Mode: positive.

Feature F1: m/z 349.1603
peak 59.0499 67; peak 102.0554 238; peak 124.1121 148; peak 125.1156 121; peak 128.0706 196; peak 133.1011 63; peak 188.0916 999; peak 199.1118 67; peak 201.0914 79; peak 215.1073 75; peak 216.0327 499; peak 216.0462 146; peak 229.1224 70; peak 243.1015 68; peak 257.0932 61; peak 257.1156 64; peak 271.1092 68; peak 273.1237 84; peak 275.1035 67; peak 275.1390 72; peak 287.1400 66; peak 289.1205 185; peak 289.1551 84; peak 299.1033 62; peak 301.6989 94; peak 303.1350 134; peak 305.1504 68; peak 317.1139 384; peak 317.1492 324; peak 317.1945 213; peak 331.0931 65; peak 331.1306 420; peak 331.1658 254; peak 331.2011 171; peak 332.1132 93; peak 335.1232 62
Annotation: Tentatively O=C(O)CCN(CCC(=O)O)CCN(CCC(=O)O)CCC(=O)O or a related isomer (C14H24N2O8, [M+H]+). Eluted at 3.2 min.

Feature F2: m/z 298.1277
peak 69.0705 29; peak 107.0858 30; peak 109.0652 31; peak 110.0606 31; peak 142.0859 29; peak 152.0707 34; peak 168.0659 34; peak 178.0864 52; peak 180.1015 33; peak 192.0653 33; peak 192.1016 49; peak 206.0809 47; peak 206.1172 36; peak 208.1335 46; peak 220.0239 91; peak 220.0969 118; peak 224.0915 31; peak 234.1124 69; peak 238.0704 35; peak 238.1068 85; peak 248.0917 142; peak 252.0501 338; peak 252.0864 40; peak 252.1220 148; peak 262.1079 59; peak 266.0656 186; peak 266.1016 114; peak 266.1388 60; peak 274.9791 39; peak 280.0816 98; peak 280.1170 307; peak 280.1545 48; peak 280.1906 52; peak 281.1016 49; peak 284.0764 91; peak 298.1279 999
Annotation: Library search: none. No confident formula. Losses from the precursor: H2O to 280.1170, CH4O to 266.1016, CH2O2 to 252.1220, C2H4O2 to 238.1068. Low-mass fragments fit 168.0659 C8H10NO3+, 152.0707 C8H10NO2+, 110.0606 C6H8NO+, 109.0652 C7H9O+, 107.0858 C8H11+, 69.0705 C5H9+. Eluted at 3.3 min.

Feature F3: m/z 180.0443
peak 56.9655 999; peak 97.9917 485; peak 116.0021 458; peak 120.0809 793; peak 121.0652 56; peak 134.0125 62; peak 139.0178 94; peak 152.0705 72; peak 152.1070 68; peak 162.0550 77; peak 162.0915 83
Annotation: Probably not a sample metabolite as such: calcium adduct ion, CaC6H10N3O+. Eluted at 3.2 min.

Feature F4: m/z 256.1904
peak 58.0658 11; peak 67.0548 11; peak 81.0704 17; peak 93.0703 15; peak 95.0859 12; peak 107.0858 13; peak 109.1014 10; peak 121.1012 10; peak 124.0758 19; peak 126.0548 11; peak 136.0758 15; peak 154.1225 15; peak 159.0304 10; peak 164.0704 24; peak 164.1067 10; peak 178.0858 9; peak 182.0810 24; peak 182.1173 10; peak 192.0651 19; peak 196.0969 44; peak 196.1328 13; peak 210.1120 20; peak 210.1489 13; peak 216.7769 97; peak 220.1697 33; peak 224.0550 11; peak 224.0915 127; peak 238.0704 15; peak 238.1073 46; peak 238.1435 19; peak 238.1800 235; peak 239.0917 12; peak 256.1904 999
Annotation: Best ion formula, uncertain: C14H26NO3+. Eluted at 3.3 min.

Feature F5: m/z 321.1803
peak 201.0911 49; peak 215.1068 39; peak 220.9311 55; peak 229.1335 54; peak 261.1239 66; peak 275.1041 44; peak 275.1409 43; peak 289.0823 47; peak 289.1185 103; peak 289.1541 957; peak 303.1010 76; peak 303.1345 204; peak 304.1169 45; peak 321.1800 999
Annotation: Likely metal adduct ion. Eluted at 3.3 min.

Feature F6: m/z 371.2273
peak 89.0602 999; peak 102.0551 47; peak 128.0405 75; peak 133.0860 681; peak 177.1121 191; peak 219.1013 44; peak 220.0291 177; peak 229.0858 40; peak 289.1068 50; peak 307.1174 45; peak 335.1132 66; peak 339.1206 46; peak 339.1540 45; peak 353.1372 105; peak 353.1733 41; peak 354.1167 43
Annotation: [M+H]+ of C16H34O9; probably Octaethylene glycol, OCCOCCOCCOCCOCCOCCOCCOCCO or a near isomer. Eluted at 3.2 min.
Structure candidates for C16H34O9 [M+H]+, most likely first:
  Octaethylene glycol, OCCOCCOCCOCCOCCOCCOCCOCCO 0.35
  not listed 0.65
Peaks:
  89.0602 = C4H9O2+
  133.0860 = C6H13O3+
  177.1121 = C8H17O4+

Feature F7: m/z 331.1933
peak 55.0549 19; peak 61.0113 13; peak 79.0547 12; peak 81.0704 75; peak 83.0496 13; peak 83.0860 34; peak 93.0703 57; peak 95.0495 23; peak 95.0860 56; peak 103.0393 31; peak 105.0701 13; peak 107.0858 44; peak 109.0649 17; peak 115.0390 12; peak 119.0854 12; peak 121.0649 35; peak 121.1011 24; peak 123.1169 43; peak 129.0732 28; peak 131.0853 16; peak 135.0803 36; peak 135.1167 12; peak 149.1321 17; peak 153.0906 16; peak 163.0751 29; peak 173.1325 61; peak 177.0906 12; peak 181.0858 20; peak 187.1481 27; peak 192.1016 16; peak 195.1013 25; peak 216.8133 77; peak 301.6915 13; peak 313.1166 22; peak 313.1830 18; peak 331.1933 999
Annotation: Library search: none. No confident formula. Losses from the precursor: H2O to 313.1830. Low-mass fragments fit 173.1325 C13H17+, 135.1167 C10H15+, 131.0853 C10H11+, 123.1169 C9H15+, 121.1011 C9H13+, 121.0649 C8H9O+, 119.0854 C9H11+, 115.0390 C5H7O3+, 109.0649 C7H9O+, 107.0858 C8H11+, 105.0701 C8H9+, 103.0393 C4H7O3+, 95.0860 C7H11+, 95.0495 C6H7O+, 93.0703 C7H9+, 83.0860 C6H11+, 83.0496 C5H7O+, 81.0704 C6H9+, 79.0547 C6H7+. Eluted at 3.3 min.

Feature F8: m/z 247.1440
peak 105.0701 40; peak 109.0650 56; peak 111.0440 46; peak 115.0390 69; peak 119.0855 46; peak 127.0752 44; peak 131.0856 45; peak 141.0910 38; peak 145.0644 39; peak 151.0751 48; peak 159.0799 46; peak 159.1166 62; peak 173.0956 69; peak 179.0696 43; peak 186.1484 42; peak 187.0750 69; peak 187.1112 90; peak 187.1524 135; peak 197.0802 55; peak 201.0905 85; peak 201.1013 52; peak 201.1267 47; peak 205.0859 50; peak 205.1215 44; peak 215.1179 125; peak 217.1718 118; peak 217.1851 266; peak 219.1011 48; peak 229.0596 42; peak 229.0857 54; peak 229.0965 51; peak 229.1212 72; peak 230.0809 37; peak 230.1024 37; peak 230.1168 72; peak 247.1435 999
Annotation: Best ion formula, uncertain: C14H19N2O2+. May be an in-source fragment. Eluted at 3.3 min.

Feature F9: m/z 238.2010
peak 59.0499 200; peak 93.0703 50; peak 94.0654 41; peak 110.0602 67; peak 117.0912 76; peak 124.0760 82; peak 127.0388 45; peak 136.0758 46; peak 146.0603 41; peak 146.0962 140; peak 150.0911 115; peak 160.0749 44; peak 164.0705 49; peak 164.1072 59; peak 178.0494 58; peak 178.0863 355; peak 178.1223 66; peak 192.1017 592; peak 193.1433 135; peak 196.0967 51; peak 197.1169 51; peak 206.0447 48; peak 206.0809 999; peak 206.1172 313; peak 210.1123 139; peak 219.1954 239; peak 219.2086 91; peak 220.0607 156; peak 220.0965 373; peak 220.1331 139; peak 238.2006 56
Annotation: Best ion formula, uncertain: C11H28NO4+. The call may need more than this one scan. Eluted at 3.3 min.

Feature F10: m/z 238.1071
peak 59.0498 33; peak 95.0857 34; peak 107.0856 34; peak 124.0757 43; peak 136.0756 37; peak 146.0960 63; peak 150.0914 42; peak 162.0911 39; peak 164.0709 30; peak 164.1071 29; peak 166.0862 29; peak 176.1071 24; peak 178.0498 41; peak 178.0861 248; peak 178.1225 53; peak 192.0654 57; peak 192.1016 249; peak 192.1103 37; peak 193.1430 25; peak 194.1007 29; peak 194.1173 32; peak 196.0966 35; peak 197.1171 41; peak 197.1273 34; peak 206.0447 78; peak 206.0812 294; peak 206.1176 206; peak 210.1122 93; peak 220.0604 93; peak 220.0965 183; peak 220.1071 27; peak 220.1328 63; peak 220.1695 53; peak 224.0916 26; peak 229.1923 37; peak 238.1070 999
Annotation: C12H16NO4+; most likely C12H15NO4 as [M+H]+. No structure assigned. Eluted at 3.3 min.
Peaks:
  59.0498 = C3H7O+
  95.0857 = C7H11+
  107.0856 = C8H11+
  124.0757 = C7H10NO+
  136.0756 = C8H10NO+
  146.0960 = C10H12N+ loss of C2H4O4
  150.0914 = C9H12NO+ loss of C3H4O3
  162.0911 = C10H12NO+ loss of C2H4O3
  164.0709 = C9H10NO2+ loss of C3H6O2
  164.1071 = C10H14NO+ loss of C2H2O3
  166.0862 = C9H12NO2+ loss of C3H4O2
  176.1071 = C11H14NO+ loss of CH2O3
  178.0498 = C9H8NO3+ loss of C3H8O
  178.0861 = C10H12NO2+ loss of C2H4O2
  192.0654 = C10H10NO3+ loss of C2H6O
  192.1016 = C11H14NO2+ loss of CH2O2
  194.1173 = C11H16NO2+ loss of CO2
  196.0966 = C10H14NO3+ loss of C2H2O
  206.0812 = C11H12NO3+ loss of CH4O
  210.1122 = C11H16NO3+ loss of CO
  220.0965 = C12H14NO3+ loss of H2O
  224.0916 = C11H14NO4+ loss of CH2
  238.1070 = precursor

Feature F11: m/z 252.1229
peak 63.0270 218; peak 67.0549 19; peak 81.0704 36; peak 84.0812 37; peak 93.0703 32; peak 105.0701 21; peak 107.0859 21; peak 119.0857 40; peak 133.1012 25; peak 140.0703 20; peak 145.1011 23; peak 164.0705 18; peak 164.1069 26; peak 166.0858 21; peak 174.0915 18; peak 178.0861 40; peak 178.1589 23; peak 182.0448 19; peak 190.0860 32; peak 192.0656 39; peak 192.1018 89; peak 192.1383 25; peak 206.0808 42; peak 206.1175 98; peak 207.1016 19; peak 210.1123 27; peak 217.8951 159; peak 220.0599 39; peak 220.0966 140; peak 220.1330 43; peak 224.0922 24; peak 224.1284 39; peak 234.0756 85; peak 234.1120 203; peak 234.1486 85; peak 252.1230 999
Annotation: The ion is C13H18NO4+. Eluted at 3.3 min.
Peaks:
  67.0549 = C5H7+
  81.0704 = C6H9+
  84.0812 = C5H10N+
  93.0703 = C7H9+
  105.0701 = C8H9+
  107.0859 = C8H11+
  119.0857 = C9H11+
  133.1012 = C10H13+
  140.0703 = C7H10NO2+
  145.1011 = C11H13+
  164.0705 = C9H10NO2+ loss of C4H8O2
  164.1069 = C10H14NO+ loss of C3H4O3
  166.0858 = C9H12NO2+ loss of C4H6O2
  174.0915 = C11H12NO+ loss of C2H6O3
  178.0861 = C10H12NO2+ loss of C3H6O2
  182.0448 = C8H8NO4+ loss of C5H10
  190.0860 = C11H12NO2+ loss of C2H6O2
  192.0656 = C10H10NO3+ loss of C3H8O
  192.1018 = C11H14NO2+ loss of C2H4O2
  206.0808 = C11H12NO3+ loss of C2H6O
  206.1175 = C12H16NO2+ loss of CH2O2
  207.1016 = C12H15O3+ loss of CH3NO
  210.1123 = C11H16NO3+ loss of C2H2O
  220.0966 = C12H14NO3+ loss of CH4O
  224.0922 = C11H14NO4+ loss of C2H4
  224.1284 = C12H18NO3+ loss of CO
  234.1120 = C13H16NO3+ loss of H2O
  252.1230 = precursor

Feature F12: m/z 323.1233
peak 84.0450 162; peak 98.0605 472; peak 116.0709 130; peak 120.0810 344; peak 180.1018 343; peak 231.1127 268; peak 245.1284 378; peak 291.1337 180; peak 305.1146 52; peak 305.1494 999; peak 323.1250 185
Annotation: Best ion formula, uncertain: C15H19N2O6+. A better scan would help confirm this. Eluted at 3.3 min.
Peaks:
  84.0450 = C4H6NO+
  98.0605 = C5H8NO+
  116.0709 = C5H10NO2+
  120.0810 = C8H10N+
  180.1018 = C10H14NO2+
  231.1127 = C13H15N2O2+ loss of C2H4O4
  245.1284 = C14H17N2O2+ loss of CH2O4
  305.1146 = C15H17N2O5+ loss of H2O
  323.1250 = precursor

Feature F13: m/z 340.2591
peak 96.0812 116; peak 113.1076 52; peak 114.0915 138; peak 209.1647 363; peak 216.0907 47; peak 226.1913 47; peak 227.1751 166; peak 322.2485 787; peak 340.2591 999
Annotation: [M+H]+ of C18H33N3O3, probably O=C1CCCCCNC(=O)CCCCCNC(=O)CCCCCN1. Class: Lactams. Eluted at 3.4 min.
Structure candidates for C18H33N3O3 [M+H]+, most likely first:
  O=C1CCCCCNC(=O)CCCCCNC(=O)CCCCCN1 0.75
  not listed 0.25
Peaks:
  96.0812 = C6H10N+
  113.1076 = C6H13N2+
  114.0915 = C6H12NO+
  209.1647 = C12H21N2O+
  226.1913 = C12H24N3O+
  227.1751 = C12H23N2O2+
  322.2485 = C18H32N3O2+ loss of H2O
  340.2591 = precursor

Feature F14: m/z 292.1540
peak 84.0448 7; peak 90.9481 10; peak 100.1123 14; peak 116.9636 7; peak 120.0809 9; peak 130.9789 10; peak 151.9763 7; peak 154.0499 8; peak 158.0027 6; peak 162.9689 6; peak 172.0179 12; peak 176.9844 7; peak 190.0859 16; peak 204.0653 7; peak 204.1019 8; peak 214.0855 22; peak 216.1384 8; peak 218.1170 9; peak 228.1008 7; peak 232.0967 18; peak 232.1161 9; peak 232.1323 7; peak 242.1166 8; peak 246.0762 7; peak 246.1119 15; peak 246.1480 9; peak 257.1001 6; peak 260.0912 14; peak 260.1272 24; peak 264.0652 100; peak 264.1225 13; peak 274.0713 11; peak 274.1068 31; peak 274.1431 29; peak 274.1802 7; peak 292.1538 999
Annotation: Best ion formula, uncertain: C16H22NO4+. Eluted at 3.2 min.

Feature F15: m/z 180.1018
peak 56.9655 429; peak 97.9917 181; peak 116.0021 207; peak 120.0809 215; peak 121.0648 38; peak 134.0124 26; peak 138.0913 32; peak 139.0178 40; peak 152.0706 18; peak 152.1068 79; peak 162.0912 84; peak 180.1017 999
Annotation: C10H14NO2+; most likely C10H13NO2 as [M+H]+. No structure assigned. Eluted at 3.3 min.

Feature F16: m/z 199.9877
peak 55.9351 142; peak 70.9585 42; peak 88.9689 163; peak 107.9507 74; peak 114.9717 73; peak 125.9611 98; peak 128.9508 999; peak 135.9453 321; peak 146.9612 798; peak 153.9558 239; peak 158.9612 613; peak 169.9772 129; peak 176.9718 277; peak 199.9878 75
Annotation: Likely inorganic or metal-containing ion. Eluted at 3.3 min.

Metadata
Species named by the depositors: Synechococcus and Environmental
Mass spectrometer: Q-Exactive HF
Preparation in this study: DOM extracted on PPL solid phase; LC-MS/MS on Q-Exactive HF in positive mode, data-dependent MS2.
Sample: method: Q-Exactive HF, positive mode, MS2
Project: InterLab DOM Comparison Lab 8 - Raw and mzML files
